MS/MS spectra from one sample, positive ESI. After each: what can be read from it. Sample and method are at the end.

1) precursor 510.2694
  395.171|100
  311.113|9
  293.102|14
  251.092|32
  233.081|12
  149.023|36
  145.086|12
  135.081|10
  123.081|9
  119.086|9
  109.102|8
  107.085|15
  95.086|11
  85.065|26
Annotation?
Best ion formula, uncertain: C26H40NO9+. Confidence 0.51. Eluted at 5.8 min.
Fragment ions: m/z 85.065 C5H9O+; m/z 95.086 C7H11+; m/z 107.085 C8H11+; m/z 109.102 C8H13+; m/z 119.086 C9H11+; m/z 123.081 C8H11O+; m/z 135.081 C9H11O+; m/z 145.086 C7H13O3+; m/z 149.023 C8H5O3+; m/z 233.081 C13H13O4+; m/z 251.092 C13H15O5+; m/z 293.102 C15H17O6+; m/z 311.113 C15H19O7+; m/z 395.171 C20H27O8+

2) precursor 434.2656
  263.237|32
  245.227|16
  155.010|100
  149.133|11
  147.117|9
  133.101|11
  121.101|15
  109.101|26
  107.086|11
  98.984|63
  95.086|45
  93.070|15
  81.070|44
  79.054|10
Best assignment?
Best ion formula, uncertain: C21H41NO6P+. Confidence 0.53. Eluted at 6.2 min.
Fragment ions: m/z 79.054 C6H7+; m/z 81.070 C6H9+; m/z 93.070 C7H9+; m/z 95.086 C7H11+; m/z 98.984 H4O4P+; m/z 107.086 C8H11+; m/z 109.101 C8H13+; m/z 121.101 C9H13+; m/z 133.101 C10H13+; m/z 147.117 C11H15+; m/z 149.133 C11H17+; m/z 155.010 C3H8O5P+; m/z 245.227 C18H29+; m/z 263.237 C18H31O+
Possible structures for C21H37O6P [M+NH4]+ (probability): 0.44 CPA(18:2(9Z,12Z)/0:0), CCCCCC=CCC=CCCCCCCCC(=O)OCC1COP(=O)(O)O1; 0.56 something else

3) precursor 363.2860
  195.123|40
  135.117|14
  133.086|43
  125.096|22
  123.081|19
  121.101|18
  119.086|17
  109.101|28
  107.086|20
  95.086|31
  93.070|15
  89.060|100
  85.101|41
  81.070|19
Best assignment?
Low-mass fragments fit 135.117 C10H15+, 133.086 C6H13O3+, 125.096 C8H13O+, 123.081 C8H11O+, 121.101 C9H13+, 119.086 C9H11+, 109.101 C8H13+, 107.086 C8H11+, 95.086 C7H11+, 93.070 C7H9+, 89.060 C4H9O2+, 85.101 C6H13+, 81.070 C6H9+. Ranked ion formulas (unconfirmed): C18H39N2O5+ (score 0.31, explains 97%). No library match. Eluted at 6.3 min.

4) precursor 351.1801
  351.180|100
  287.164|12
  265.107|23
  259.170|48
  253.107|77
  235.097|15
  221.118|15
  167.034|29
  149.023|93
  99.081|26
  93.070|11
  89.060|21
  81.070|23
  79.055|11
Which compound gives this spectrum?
Best ion formula, uncertain: C19H27O6+. Confidence 0.79. Eluted at 6.3 min.
Fragment ions: m/z 79.055 C6H7+; m/z 81.070 C6H9+; m/z 89.060 C4H9O2+; m/z 93.070 C7H9+; m/z 99.081 C6H11O+; m/z 149.023 C8H5O3+; m/z 167.034 C8H7O4+; m/z 221.118 C13H17O3+; m/z 235.097 C13H15O4+; m/z 253.107 C13H17O5+ (loss of C6H10O); m/z 259.170 C17H23O2+ (loss of C2H4O4); m/z 265.107 C14H17O5+ (loss of C5H10O); m/z 287.164 C18H23O3+ (loss of CH2O2 + H2O); m/z 351.180 precursor

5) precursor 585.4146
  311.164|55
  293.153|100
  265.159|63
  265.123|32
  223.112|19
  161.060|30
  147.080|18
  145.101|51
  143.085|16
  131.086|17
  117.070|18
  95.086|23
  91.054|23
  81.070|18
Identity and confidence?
Ranked ion formulas (unconfirmed): C36H57O6+ (score 0.77, explains 100%). Assuming C36H57O6+: main product ions: 311.164 C20H23O3+, 293.153 C20H21O2+, 265.159 C19H21O+, 265.123 C18H17O2+, 223.112 C16H15O+, 161.060 C10H9O2+, 147.080 C10H11O+, 145.101 C11H13+, 143.085 C11H11+, 131.086 C10H11+, 117.070 C9H9+, 95.086 C7H11+, 91.054 C7H7+, 81.070 C6H9+. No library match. Eluted at 7.9 min.

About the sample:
Species named by the depositors: Homo sapiens
Instrument: Q Exactive
This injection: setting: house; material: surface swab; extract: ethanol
Data set: Homechem LCMS data
Repository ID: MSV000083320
